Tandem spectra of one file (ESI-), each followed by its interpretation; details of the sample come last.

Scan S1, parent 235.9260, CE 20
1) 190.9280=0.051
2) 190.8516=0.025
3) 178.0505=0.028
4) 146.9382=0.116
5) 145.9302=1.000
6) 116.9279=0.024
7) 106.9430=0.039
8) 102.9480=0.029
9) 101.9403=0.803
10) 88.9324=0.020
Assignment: Reads as inorganic or metal-containing ion. Confidence 0.80.

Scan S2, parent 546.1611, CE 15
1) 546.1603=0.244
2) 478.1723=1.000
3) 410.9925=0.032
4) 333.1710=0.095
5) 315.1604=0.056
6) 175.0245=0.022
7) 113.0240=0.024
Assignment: Tentative formulas, best first: C26H28NO12-, score 0.24.

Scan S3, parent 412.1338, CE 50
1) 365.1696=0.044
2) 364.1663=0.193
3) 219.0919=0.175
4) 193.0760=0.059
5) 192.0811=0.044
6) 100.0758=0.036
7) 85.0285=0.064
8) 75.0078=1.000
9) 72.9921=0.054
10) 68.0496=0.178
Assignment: Likely formula C21H23N3O4S ([M-H]-, ion C21H22N3O4S-). Class: Benzothiazepines. Confidence 0.85.
Annotated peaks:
- m/z 68.0496 C4H6N-
- m/z 72.9921 C2HO3-
- m/z 75.0078 C2H3O3-
- m/z 85.0285 C4H5O2-
- m/z 193.0760 C13H9N2-
- m/z 219.0919 C15H11N2-
- m/z 364.1663 C21H22N3O3- (loss of OS)
Ranked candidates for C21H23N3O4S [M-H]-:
- O=C(O)COCCN1CCN(C2=Nc3ccccc3S(=O)c3ccccc32)CC1 (in silico) 11%
- none of these 89%

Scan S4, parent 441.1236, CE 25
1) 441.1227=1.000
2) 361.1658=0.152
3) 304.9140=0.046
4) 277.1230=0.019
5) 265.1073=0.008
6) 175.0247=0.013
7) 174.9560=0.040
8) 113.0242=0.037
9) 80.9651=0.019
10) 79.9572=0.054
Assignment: Losses from the precursor: SO3 to 361.1658. Small ions: 113.0242 C5H5O3-. Possible markers: 113.0242 (hexuronic acid or hexose fragment).

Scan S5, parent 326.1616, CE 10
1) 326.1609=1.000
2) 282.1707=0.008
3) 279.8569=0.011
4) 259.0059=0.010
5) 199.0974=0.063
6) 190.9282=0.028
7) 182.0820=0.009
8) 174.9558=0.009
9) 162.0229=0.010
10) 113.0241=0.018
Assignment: Losses from the precursor: CO2 to 282.1707. Small ions: 113.0241 C5H5O3-. Possible markers: 113.0241 (hexuronic acid or hexose fragment).

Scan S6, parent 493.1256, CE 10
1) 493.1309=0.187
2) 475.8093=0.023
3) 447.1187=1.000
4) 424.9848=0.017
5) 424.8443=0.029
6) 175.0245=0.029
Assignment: Losses from the precursor: CH2O2 to 447.1187. Tentative formulas, best first: C25H21N2O9-, score 0.17.

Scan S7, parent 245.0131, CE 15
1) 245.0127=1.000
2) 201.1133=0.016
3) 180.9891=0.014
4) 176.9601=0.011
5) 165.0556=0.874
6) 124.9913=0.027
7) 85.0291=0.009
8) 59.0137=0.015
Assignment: Likely formula C9H10O6S ([M-H]-, ion C9H9O6S-). Confidence 0.71.
Annotated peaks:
- m/z 165.0556 C9H9O3- (loss of SO3)
- m/z 245.0127 C9H9O6S- (precursor)

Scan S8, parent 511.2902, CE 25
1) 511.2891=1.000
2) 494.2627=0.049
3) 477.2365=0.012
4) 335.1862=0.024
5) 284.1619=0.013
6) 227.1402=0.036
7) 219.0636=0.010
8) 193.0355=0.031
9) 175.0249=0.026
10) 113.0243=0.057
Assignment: Losses from the precursor: NH3 to 494.2627. Small ions: 113.0243 C5H5O3-. Possible markers: 113.0243 (hexuronic acid or hexose fragment). Tentative formulas, best first: C22H43N2O11-, score 0.23; C28H39N4O5-, score 0.18.

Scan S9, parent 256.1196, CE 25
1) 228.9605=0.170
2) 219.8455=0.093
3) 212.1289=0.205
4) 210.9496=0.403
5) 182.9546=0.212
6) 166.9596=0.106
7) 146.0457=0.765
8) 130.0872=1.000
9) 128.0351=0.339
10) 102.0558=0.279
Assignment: Ion formula probably C12H18NO5-. Class: Carboxylic acids and derivatives. Confidence 0.59.
Annotated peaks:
- m/z 102.0558 C4H8NO2-
- m/z 128.0351 C5H6NO3-
- m/z 130.0872 C6H12NO2-
- m/z 146.0457 C5H8NO4-
- m/z 212.1289 C11H18NO3- (loss of CO2)
Ranked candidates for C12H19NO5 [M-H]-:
- 2-[[(E)-hept-2-enoyl]amino]pentanedioic acid, CCCCC=CC(=O)NC(CCC(=O)O)C(=O)O 18%
- 2-(hept-6-enoylamino)pentanedioic acid, C=CCCCCC(=O)NC(CCC(=O)O)C(=O)O 12%
- 2-[[(E)-hept-5-enoyl]amino]pentanedioic acid, CC=CCCCC(=O)NC(CCC(=O)O)C(=O)O 7%
- 2-[[(E)-hept-4-enoyl]amino]pentanedioic acid, CCC=CCCC(=O)NC(CCC(=O)O)C(=O)O 5%
- none of these 58%

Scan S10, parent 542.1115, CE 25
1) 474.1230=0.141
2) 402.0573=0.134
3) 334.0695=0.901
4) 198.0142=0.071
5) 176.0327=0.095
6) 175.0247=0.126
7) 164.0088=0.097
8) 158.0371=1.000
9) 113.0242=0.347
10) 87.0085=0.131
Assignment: Small ions: 113.0242 C5H5O3-, 87.0085 C3H3O3-. Possible markers: 113.0242 (hexuronic acid or hexose fragment).

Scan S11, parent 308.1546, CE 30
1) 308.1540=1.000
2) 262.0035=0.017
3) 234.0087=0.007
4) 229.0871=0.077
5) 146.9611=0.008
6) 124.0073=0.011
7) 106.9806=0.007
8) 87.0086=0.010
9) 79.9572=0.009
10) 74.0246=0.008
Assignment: Small ions: 87.0086 C3H3O3-, 74.0246 C2H4NO2-.

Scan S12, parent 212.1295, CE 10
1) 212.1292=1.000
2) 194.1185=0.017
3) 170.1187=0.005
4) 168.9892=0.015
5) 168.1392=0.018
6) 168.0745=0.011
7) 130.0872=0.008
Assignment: Likely formula C11H19NO3 ([M-H]-, ion C11H18NO3-). Confidence 0.78.
Annotated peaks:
- m/z 130.0872 C6H12NO2- (loss of C5H6O)
- m/z 168.1392 C10H18NO- (loss of CO2)
- m/z 170.1187 C9H16NO2- (loss of C2H2O)
- m/z 194.1185 C11H16NO2- (loss of H2O)
- m/z 212.1292 C11H18NO3- (precursor)

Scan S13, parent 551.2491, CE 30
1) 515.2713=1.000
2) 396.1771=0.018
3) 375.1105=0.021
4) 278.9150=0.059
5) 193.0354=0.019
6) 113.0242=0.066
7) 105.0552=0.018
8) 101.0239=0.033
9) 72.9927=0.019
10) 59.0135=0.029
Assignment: Losses from the precursor: HCl to 515.2713. Small ions: 113.0242 C5H5O3-.

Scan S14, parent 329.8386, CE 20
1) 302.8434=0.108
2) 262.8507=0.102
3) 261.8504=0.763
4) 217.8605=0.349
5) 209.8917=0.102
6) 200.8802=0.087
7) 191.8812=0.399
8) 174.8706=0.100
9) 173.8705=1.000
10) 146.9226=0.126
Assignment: Reads as inorganic or metal-containing ion. Confidence 0.80.

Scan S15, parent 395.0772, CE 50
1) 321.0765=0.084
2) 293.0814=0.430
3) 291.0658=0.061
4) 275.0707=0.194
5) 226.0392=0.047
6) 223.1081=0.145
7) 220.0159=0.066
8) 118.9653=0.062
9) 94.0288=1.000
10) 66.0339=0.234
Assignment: Ion formula C21H15O8-; adduct and structure open. This scan alone may not settle the call. Much of the strong signal is not assigned to this ion.

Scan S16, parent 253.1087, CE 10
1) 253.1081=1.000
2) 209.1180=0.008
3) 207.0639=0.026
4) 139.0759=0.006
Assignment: Likely formula C13H18O5 ([M-H]-, ion C13H17O5-).

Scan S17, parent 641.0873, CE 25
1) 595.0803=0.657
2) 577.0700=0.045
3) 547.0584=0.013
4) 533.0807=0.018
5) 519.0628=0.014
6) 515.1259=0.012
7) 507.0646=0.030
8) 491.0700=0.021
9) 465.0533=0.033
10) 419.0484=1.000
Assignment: Losses from the precursor: CH2O2 to 595.0803. Tentative formulas, best first: C22H25O22-, score 0.63; C27H30BrO13-, score 0.09. Assuming C22H25O22-: peaks explained: 595.0803 C21H23O20-, 577.0700 C21H21O19-, 419.0484 C15H15O14-.

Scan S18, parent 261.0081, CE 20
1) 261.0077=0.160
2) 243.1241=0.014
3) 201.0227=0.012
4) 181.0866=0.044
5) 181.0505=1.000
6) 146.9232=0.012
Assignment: Ion formula probably C9H9O7S-. Confidence 0.90.
Annotated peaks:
- m/z 181.0505 C9H9O4- (loss of SO3)
- m/z 261.0077 C9H9O7S- (precursor)

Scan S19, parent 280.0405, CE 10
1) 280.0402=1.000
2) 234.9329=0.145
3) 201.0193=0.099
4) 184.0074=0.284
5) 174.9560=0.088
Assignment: Likely formula C11H11N3O4S ([M-H]-, ion C11H10N3O4S-). Class: Benzene and substituted derivatives. This scan alone may not settle the call. Confidence 0.92.
Annotated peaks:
- m/z 184.0074 C7H6NO3S- (loss of C4H4N2O)
- m/z 280.0402 C11H10N3O4S- (precursor)
Ranked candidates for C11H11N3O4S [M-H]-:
- N-[4-[(5-methyl-1,2-oxazol-3-yl)sulfamoyl]phenyl]formamide, Cc1cc(NS(=O)(=O)c2ccc(NC=O)cc2)no1 44%
- none of these 56%

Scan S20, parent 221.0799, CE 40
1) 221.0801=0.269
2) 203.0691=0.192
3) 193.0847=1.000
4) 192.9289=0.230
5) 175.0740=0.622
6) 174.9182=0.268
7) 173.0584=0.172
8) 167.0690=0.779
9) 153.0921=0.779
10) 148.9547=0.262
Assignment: Losses from the precursor: H2O to 203.0691, CO to 193.0847, CH2O2 to 175.0740.

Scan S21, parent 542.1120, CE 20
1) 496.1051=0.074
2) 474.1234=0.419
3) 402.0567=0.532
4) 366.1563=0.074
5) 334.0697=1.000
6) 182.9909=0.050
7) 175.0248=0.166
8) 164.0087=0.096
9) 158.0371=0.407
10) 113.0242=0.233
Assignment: Small ions: 113.0242 C5H5O3-. Possible markers: 113.0242 (hexuronic acid or hexose fragment). Tentative formulas, best first: C17H24N3O17-, score 0.28.

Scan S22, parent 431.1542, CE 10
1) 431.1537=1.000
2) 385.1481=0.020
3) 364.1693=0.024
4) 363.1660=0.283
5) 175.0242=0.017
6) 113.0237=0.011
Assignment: Tentative formulas, best first: C23H27O6S-, score 0.65. Assuming C23H27O6S-: fragments: 385.1481 C22H25O4S-, 175.0242 C6H7O6-, 113.0237 C5H5O3-.

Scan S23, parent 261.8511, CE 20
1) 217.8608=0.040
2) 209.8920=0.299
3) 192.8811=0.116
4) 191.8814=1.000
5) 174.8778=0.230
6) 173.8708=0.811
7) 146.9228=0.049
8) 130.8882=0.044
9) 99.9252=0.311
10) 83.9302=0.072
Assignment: Reads as inorganic or metal-containing ion. Confidence 0.80.

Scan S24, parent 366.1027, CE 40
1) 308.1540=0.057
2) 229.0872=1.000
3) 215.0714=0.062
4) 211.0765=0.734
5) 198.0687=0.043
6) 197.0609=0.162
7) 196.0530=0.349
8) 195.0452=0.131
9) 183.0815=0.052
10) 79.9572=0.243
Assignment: Tentative formulas, best first: C17H20NO6S-, score 0.66. If right, neutral C17H21NO6S, [M-H]-. Assuming C17H20NO6S-: fragment formulas: 229.0872 C14H13O3-, 215.0714 C13H11O3-, 211.0765 C14H11O2-, 197.0609 C13H9O2-, 195.0452 C13H7O2-, 183.0815 C13H11O-.

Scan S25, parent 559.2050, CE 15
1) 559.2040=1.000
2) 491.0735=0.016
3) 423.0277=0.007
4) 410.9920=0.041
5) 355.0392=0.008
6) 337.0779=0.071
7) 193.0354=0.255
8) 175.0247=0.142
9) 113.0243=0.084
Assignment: Ion formula probably C25H35O14-. Confidence 0.76.
Annotated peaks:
- m/z 113.0243 C5H5O3-
- m/z 175.0247 C6H7O6-
- m/z 193.0354 C6H9O7-
- m/z 337.0779 C12H17O11-
- m/z 559.2040 C25H35O14- (precursor)

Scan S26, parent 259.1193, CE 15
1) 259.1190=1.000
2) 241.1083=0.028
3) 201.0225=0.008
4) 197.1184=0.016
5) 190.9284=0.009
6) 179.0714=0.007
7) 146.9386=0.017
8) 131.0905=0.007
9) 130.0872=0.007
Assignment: Ion formula probably C12H19O6-. Confidence 0.77.
Annotated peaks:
- m/z 179.0714 C10H11O3- (loss of C2H8O3)
- m/z 197.1184 C11H17O3- (loss of CH2O3)
- m/z 241.1083 C12H17O5- (loss of H2O)
- m/z 259.1190 C12H19O6- (precursor)
Ranked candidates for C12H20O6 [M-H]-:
- 8-[(2S,4S)-2,4-dihydroxy-3-oxooxolan-2-yl]octanoic acid, O=C(O)CCCCCCCC1(O)OCC(O)C1=O 10%
- none of these 90%

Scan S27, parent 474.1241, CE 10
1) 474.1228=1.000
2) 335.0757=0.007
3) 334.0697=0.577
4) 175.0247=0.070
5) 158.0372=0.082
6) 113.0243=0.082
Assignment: Small ions: 113.0243 C5H5O3-. Tentative formulas, best first: C19H24NO13-, score 0.34; C23H24NO8S-, score 0.12.

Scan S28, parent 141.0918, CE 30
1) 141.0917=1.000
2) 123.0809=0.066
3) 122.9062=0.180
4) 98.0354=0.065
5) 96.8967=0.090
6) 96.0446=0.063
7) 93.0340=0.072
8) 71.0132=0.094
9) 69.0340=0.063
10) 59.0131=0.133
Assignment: Likely formula C8H14O2 ([M-H]-, ion C8H13O2-). Confidence 0.91.
Annotated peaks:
- m/z 59.0131 C2H3O2- (loss of C6H10)
- m/z 69.0340 C4H5O- (loss of C4H8O)
- m/z 71.0132 C3H3O2- (loss of C5H10)
- m/z 93.0340 C6H5O- (loss of C2H8O)
- m/z 123.0809 C8H11O- (loss of H2O)
- m/z 141.0917 C8H13O2- (precursor)

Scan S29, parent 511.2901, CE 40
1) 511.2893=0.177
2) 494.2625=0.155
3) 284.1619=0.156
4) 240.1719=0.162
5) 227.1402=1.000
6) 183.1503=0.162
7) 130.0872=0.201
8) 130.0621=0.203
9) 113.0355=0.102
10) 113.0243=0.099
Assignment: Losses from the precursor: NH3 to 494.2625. Small ions: 113.0243 C5H5O3-. Tentative formulas, best first: C22H43N2O11-, score 0.29; C28H39N4O5-, score 0.13.

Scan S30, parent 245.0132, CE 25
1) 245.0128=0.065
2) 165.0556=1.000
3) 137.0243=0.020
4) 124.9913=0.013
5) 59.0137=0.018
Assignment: [M-H]- of C9H10O6S; best candidate, uncertain: ethyl 4-hydroxybenzoate sulfate, CCOC(=O)c1ccc(OS(=O)(=O)O)cc1. Confidence 0.51.
Annotated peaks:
- m/z 165.0556 C9H9O3- (loss of SO3)
- m/z 245.0128 C9H9O6S- (precursor)
Ranked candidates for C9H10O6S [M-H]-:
- ethyl 4-hydroxybenzoate sulfate, CCOC(=O)c1ccc(OS(=O)(=O)O)cc1 51%
- none of these 49%

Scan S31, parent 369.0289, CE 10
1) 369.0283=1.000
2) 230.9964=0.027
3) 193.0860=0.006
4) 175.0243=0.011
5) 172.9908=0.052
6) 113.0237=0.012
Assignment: Tentative formulas, best first: C15H13O9S-, score 0.80. If right, neutral C15H14O9S, [M-H]-. Assuming C15H13O9S-: fragment formulas: 230.9964 C8H7O6S-, 175.0243 C6H7O6-, 172.9908 C6H5O4S-, 113.0237 C5H5O3-.

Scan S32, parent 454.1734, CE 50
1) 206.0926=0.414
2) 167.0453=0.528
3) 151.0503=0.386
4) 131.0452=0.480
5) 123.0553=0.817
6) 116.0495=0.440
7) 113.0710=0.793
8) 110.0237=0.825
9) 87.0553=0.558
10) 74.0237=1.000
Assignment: Likely formula C22H25N5O6 ([M-H]-, ion C22H24N5O6-). Confidence 0.83.
Annotated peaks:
- m/z 116.0495 C8H6N-
- m/z 151.0503 C7H7N2O2-
- m/z 167.0453 C7H7N2O3-
- m/z 206.0926 C10H12N3O2-

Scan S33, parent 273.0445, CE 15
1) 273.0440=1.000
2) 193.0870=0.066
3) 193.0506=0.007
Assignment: Likely formula C11H14O6S ([M-H]-, ion C11H13O6S-). This scan alone may not settle the call. Confidence 0.92.
Annotated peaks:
- m/z 193.0506 C10H9O4- (loss of CH4O2S)
- m/z 193.0870 C11H13O3- (loss of SO3)
- m/z 273.0440 C11H13O6S- (precursor)
Ranked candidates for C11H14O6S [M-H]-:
- [4-(4-hydroxybut-1-enyl)-2-methoxyphenyl] hydrogen sulfate, COc1cc(C=CCCO)ccc1OS(=O)(=O)O 10%
- COc1cc(C=CC(C)O)ccc1OS(=O)(=O)O (in silico) 5%
- none of these 85%

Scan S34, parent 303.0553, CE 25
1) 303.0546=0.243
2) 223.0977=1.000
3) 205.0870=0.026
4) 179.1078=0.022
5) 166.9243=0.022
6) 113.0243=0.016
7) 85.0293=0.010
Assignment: Losses from the precursor: SO3 to 223.0977. Tentative formulas, best first: C12H15O7S-, score 0.81. If right, neutral C12H16O7S, [M-H]-.

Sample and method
Species named by the depositors: Homo sapiens
Title: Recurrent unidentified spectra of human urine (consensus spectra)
